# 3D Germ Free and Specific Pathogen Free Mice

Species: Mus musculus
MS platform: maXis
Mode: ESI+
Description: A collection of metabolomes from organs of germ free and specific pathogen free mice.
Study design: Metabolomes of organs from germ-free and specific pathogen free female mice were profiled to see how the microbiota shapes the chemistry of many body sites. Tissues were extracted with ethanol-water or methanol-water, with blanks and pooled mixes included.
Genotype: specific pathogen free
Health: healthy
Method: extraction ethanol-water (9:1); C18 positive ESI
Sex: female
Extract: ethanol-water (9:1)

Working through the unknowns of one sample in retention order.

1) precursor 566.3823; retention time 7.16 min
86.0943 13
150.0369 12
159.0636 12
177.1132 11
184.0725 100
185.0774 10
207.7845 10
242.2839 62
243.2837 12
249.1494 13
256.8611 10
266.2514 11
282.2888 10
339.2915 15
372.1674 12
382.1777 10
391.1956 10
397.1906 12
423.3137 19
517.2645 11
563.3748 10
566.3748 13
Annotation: Composition C28H57NO8P+; not identified further. A better scan would help confirm this.
Peaks:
- 566.3748 precursor
- 339.2915 C21H39O3+
- 249.1494 C15H21O3+
- 242.2839 C16H36N+

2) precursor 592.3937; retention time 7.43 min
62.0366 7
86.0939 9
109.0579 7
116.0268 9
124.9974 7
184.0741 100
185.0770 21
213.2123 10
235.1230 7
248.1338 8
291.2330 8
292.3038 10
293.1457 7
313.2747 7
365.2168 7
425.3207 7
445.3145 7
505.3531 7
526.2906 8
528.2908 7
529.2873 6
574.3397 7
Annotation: Tentatively the lipid PC 22:1 (C30H58NO8P, [M+H]+).
Peaks:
- 313.2747 C19H37O3+
- 291.2330 C19H31O2+

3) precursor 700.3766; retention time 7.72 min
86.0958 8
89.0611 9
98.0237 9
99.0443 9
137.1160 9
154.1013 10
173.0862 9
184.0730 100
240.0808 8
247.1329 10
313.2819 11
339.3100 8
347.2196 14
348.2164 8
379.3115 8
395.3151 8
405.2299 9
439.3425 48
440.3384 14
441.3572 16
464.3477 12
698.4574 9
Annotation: Fragments with one fitting formula: 99.0443 C5H7O2+, 98.0237 C4H4NO2+, 86.0958 C5H12N+. No confident formula. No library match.

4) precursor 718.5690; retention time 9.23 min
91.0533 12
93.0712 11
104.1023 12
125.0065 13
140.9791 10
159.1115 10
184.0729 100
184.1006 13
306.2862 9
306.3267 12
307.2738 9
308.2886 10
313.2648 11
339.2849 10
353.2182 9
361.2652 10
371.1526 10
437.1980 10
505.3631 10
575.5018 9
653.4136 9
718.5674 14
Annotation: Tentatively the lipid PC O-32:1 (C40H80NO7P, [M+H]+). A better scan would help confirm this.
Peaks:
- 718.5674 precursor
- 575.5018 C37H67O4+ loss of C3H14NO3P
- 505.3631 C27H54O6P+
- 91.0533 C7H7+

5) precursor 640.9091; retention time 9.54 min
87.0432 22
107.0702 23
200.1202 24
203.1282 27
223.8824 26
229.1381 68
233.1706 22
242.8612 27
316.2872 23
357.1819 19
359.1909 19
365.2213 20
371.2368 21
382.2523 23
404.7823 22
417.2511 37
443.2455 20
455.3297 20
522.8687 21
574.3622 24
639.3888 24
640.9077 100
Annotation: Fragments with one fitting formula: 107.0702 C4H11O3+, 87.0432 C4H7O2+. No confident formula. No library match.

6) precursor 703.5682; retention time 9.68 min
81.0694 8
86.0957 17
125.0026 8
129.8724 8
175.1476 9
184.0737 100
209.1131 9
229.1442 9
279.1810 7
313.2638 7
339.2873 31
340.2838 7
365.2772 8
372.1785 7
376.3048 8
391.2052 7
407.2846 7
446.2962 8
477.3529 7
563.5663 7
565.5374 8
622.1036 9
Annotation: Fragments with one fitting formula: 86.0957 C5H12N+, 81.0694 C6H9+. No confident formula. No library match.

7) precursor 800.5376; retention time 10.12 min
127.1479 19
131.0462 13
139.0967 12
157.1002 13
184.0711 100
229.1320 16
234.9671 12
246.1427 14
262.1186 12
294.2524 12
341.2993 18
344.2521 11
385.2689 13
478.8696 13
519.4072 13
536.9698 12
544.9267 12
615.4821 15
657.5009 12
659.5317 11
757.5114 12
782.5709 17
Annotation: Fragments with one fitting formula: 127.1479 C9H19+. No confident formula. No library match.

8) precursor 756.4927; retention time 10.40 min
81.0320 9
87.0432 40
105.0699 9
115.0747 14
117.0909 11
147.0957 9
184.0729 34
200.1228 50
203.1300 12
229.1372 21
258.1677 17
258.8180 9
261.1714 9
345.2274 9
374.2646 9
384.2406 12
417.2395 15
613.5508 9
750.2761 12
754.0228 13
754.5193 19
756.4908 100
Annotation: Fragments with one fitting formula: 105.0699 C8H9+, 87.0432 C4H7O2+. No confident formula. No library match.

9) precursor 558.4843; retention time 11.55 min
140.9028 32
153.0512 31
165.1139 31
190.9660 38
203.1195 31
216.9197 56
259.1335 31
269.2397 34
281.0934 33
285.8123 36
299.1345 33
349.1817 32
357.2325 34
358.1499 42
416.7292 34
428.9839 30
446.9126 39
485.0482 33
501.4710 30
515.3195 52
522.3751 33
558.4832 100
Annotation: Ion formula probably C34H65NNaO3+. Another ion of the same compound would help confirm this. Some main peaks are unassigned, so the spectrum may be mixed.
